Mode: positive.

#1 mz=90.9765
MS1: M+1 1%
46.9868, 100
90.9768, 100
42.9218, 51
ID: Likely inorganic or metal-containing ion. This scan alone may not settle the call. (p = 0.78). RT 8.4 min. Energy setting: 50.

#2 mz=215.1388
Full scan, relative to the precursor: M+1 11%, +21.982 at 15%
70.0650, 100 (C4H8N+)
ID: Likely formula C10H18N2O3 ([M+H]+, ion C10H19N2O3+). (p = 0.71). RT 8.4 min. Energy setting: 50.

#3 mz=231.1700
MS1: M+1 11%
72.0807, 100 (C4H10N+)
86.0963, 87 (C5H12N+)
55.0540, 17 (C4H7+)
69.0700, 7 (C5H9+)
170.1005, 5
214.1268, 4
ID: [M+H]+ of C11H22N2O3; a weak lead is ValylIsoleucine, CCC(C)C(NC(=O)C(N)C(C)C)C(=O)O or something close to it. Class: Carboxylic acids and derivatives. (p = 0.54). RT 8.4 min. Energy setting: 50.

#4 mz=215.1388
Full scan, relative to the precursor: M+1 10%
70.0650, 100 (C4H8N+)
ID: [M+H]+ of C10H18N2O3; probably H-Pro-Val-OH, CC(C)C(NC(=O)C1CCCN1)C(=O)O or a near isomer. Class: Carboxylic acids and derivatives. (p = 0.78). RT 8.4 min. Energy setting: 50.
Candidates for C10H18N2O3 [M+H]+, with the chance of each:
  H-Pro-Val-OH, CC(C)C(NC(=O)C1CCCN1)C(=O)O 78%
  something else 22%

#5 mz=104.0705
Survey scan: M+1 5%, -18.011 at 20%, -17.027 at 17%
61.0106, 100
56.0494, 92 (C3H6N+ loss of CH4O2)
87.0441, 23 (C4H7O2+ loss of NH3)
58.0651, 21 (C3H8N+ loss of CH2O2)
104.0704, 14 (C4H10NO2+ (precursor))
69.0336, 11 (C4H5O+ loss of H2O + NH3)
45.0335, 9 (C2H5O+ loss of C2H5NO)
57.0335, 9 (C3H5O+ loss of CH5NO)
86.0598, 8 (C4H8NO+ loss of H2O)
ID: Likely formula C4H9NO2 ([M+H]+, ion C4H10NO2+). (p = 0.86). RT 8.4 min. Energy setting: 50.
Candidates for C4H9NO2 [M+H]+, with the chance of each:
  (3-aminooxetan-3-yl)methanol, NC1(CO)COC1 11%
  something else 89%

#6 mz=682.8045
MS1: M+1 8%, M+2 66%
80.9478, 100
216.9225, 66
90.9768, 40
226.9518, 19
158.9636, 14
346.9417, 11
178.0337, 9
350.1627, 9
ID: Likely inorganic or metal-containing ion. (p = 0.80). RT 8.4 min. Energy setting: 50.

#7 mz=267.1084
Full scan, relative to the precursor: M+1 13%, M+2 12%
110.0712, 100 (C5H8N3+)
176.0816, 25 (C9H10N3O+ loss of C2H5NO3)
221.1032, 20 (C10H13N4O2+ loss of CH2O2)
84.0442, 18 (C4H6NO+)
267.1089, 16 (C11H15N4O4+ (precursor))
80.9479, 13
82.0528, 13
93.0446, 7 (C5H5N2+)
249.0969, 7
83.0603, 6 (C4H7N2+)
ID: [M+H]+ of C11H14N4O4; a weak lead is O=C1CCC(C(=O)NC(Cc2cnc[nH]2)C(=O)O)N1 or something close to it. Class: Carboxylic acids and derivatives. (p = 0.52). RT 8.4 min. Energy setting: 50.
Candidates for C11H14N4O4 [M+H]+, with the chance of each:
  O=C1CCC(C(=O)NC(Cc2cnc[nH]2)C(=O)O)N1 36%
  something else 64%

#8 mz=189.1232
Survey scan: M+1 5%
72.0807, 100 (C4H10N+)
86.0962, 98 (C5H12N+)
44.0494, 50 (C2H6N+)
47.0482, 24 (C2H7O+)
62.9776, 22
168.8941, 21
162.9737, 21
92.9590, 20
ID: Likely formula C8H16N2O3 ([M+H]+, ion C8H17N2O3+). Class: Carboxylic acids and derivatives. (p = 0.80). RT 8.4 min. Energy setting: 50.

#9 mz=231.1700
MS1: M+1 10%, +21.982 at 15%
72.0807, 100 (C4H10N+)
86.0963, 92 (C5H12N+)
55.0542, 18 (C4H7+)
69.0699, 9 (C5H9+)
214.1270, 8
170.1007, 8
70.0649, 6 (C4H8N+)
119.8819, 4
ID: [M+H]+ of C11H22N2O3; a weak lead is ValylIsoleucine, CCC(C)C(NC(=O)C(N)C(C)C)C(=O)O or something close to it. Class: Carboxylic acids and derivatives. (p = 0.54). RT 8.4 min. Energy setting: 50.

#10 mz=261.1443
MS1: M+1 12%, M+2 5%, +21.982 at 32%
86.0963, 100 (C5H12N+)
148.0606, 10 (C5H10NO4+)
84.0443, 9 (C4H6NO+)
102.0551, 4 (C4H8NO2+)
130.0491, 4 (C5H8NO3+)
ID: [M+H]+ of C11H20N2O5; probably Leu-Glu, CC(C)CC(N)C(=O)NC(CCC(=O)O)C(=O)O or a near isomer. Class: Carboxylic acids and derivatives. (p = 0.88). RT 8.4 min. Energy setting: 50.
Candidates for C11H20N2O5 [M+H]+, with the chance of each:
  Leu-Glu, CC(C)CC(N)C(=O)NC(CCC(=O)O)C(=O)O 88%
  something else 12%

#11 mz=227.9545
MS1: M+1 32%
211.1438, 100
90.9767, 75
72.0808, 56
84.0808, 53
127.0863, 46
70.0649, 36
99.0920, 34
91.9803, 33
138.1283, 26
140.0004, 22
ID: Likely inorganic or metal-containing ion. This scan alone may not settle the call. (p = 0.78). RT 8.4 min. Energy setting: 50.

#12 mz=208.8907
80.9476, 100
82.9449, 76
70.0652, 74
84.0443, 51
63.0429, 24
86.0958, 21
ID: No formula scored well. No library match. RT 8.4 min. Energy setting: 50.

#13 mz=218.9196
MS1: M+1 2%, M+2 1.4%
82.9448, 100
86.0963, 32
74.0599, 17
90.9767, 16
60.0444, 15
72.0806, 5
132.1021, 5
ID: No formula scored well. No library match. RT 8.4 min. Energy setting: 50.

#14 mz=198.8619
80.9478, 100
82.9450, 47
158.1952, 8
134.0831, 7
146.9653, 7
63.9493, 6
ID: Likely inorganic or metal-containing ion. This scan alone may not settle the call. (p = 0.78). RT 8.4 min. Energy setting: 50.

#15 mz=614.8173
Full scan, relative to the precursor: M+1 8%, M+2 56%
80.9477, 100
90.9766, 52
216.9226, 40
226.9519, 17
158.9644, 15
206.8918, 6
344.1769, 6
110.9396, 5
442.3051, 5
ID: Likely inorganic or metal-containing ion. (p = 0.80). RT 8.3 min. Energy setting: 50.

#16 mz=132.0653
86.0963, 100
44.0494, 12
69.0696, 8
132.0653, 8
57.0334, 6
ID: Ion formula C5H10NO3+; adduct and structure open. Some main peaks are unassigned, so the spectrum may be mixed. The spectrum may be mixed. RT 8.4 min. Energy setting: 50.

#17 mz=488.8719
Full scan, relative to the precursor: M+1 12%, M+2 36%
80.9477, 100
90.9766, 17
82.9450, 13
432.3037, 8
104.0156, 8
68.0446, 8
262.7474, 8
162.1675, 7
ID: Likely inorganic or metal-containing ion. This scan alone may not settle the call. (p = 0.78). RT 8.4 min. Energy setting: 50.

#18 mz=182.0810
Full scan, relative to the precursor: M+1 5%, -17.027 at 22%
136.0751, 100 (C8H10NO+ loss of CH2O2)
123.0442, 57 (C7H7O2+ loss of C2H5NO)
119.0495, 37 (C8H7O+ loss of CH5NO2)
91.0544, 27 (C7H7+ loss of C2H5NO3)
102.8874, 19
ID: [M+H]+ of C9H11NO3; a weak lead is Tyrosine, NC(Cc1ccc(O)cc1)C(=O)O or something close to it. (p = 0.64). RT 8.4 min. Energy setting: 50.
Candidates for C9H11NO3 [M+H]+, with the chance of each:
  Tyrosine, NC(Cc1ccc(O)cc1)C(=O)O 43%
  o-Tyrosine, NC(Cc1ccccc1O)C(=O)O 4%
  3-Hydroxyphenylalanine, NC(Cc1cccc(O)c1)C(=O)O 3%
  something else 50%

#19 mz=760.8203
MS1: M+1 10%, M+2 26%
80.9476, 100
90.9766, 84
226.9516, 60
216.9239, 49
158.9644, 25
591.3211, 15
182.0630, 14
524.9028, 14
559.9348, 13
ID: Probably not a sample metabolite as such: salt cluster ion, C10H10O20ClNa12+. (p = 0.89). RT 8.3 min. Energy setting: 50.

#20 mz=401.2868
80.9477, 100
288.2033, 92 (C12H26N5O3+)
86.0963, 88 (C5H12N+)
70.0651, 80 (C4H8N+)
253.1665, 29 (C12H21N4O2+)
401.2867, 27 (C18H37N6O4+ (precursor))
175.1196, 26 (C6H15N4O2+)
271.1775, 22
90.9767, 16
191.0764, 16 (C5H11N4O4+)
ID: Ion formula C18H37N6O4+; adduct and structure open. (p = 0.99) The spectrum may be mixed. RT 8.4 min. Energy setting: 50.

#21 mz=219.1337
82.9448, 100
86.0963, 71 (C5H12N+)
74.0598, 31 (C3H8NO+)
60.0443, 21 (C2H6NO+)
90.9766, 19
72.0807, 7 (C4H10N+)
69.0700, 7 (C5H9+)
56.0496, 6 (C3H6N+)
ID: Likely formula C9H18N2O4 ([M+H]+, ion C9H19N2O4+). Class: Carboxylic acids and derivatives. This scan alone may not settle the call. (p = 0.87) The spectrum may be mixed. RT 8.4 min. Energy setting: 50.

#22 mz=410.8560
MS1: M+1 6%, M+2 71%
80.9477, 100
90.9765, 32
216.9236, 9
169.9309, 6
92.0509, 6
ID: Likely inorganic or metal-containing ion. (p = 0.80). RT 8.4 min. Energy setting: 50.

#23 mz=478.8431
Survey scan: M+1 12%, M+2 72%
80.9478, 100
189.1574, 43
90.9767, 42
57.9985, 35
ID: Likely inorganic or metal-containing ion. This scan alone may not settle the call. (p = 0.78). RT 8.4 min. Energy setting: 50.

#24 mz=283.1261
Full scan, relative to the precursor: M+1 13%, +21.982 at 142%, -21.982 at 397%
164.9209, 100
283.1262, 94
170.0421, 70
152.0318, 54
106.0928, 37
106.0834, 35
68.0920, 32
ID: Likely formula C11H20N2O5 ([M+Na]+, ion C11H20N2NaO5+). RT 8.5 min. Energy setting: 50.

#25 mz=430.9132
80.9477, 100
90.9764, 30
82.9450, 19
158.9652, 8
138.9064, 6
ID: Likely inorganic or metal-containing ion. (p = 0.80) The spectrum may be mixed. RT 8.4 min. Energy setting: 50.

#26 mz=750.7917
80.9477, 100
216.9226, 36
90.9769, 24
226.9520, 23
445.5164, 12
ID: Probably not a sample metabolite as such: salt cluster ion, C9H9O18Cl2Na12+. (p = 0.92). RT 8.4 min. Energy setting: 50.

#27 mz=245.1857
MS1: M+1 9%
86.0964, 100 (C5H12N+)
70.0651, 13 (C4H8N+)
69.0699, 5 (C5H9+)
120.0810, 5 (C8H10N+)
218.1080, 4
ID: [M+H]+ of C12H24N2O3; a weak lead is H-Leu-Ile-OH, CCC(C)C(NC(=O)C(N)CC(C)C)C(=O)O or something close to it. Class: Carboxylic acids and derivatives. (p = 0.58). RT 8.4 min. Energy setting: 50.

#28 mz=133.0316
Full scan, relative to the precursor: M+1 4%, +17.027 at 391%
87.0262, 100 (C4H7S+ loss of CH2O2)
61.0106, 88 (C2H5S+ loss of C3H4O2)
87.0996, 34
133.0319, 32 (C5H9O2S+ (precursor))
44.9793, 29 (CHS+ loss of C4H8O2)
58.9949, 12 (C2H3S+ loss of C3H6O2)
53.0384, 10 (C4H5+ loss of CH4O2S)
86.0961, 8
85.0105, 8 (C4H5S+ loss of CH4O2)
57.0335, 7 (C3H5O+ loss of C2H4OS)
ID: Likely formula C5H8O2S ([M+H]+, ion C5H9O2S+). (p = 0.73). RT 8.4 min. Energy setting: 50.
Candidates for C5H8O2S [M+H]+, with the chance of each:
  3-methylsulfanyloxolan-2-one, CSC1CCOC1=O 19%
  something else 81%

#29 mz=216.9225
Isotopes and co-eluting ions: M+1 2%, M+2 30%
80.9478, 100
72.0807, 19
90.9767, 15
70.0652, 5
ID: Probably not a sample metabolite as such: salt cluster ion, C2O2ClF3Na3+. (p = 0.97). RT 8.5 min. Energy setting: 50.

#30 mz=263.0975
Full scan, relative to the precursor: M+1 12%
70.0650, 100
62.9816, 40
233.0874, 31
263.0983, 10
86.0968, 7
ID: Precursor loses CH2O to 233.0874. By mass alone: 70.0650 C4H8N+. Commonly read as 70.0650 (proline immonium), though other structures fit. No formula scored well. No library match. RT 8.4 min. Energy setting: 50.

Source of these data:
Source: Escherichia coli
Acquired on: Thermo Orbitrap Exploris 240
Material: culture supernatant
Time: 2 h
Dose: 4x MIC
Strain: clinical isolate
Sample metadata: treatment: 4MIC CZA - 0MIC TGC; timepoint: 2h
Data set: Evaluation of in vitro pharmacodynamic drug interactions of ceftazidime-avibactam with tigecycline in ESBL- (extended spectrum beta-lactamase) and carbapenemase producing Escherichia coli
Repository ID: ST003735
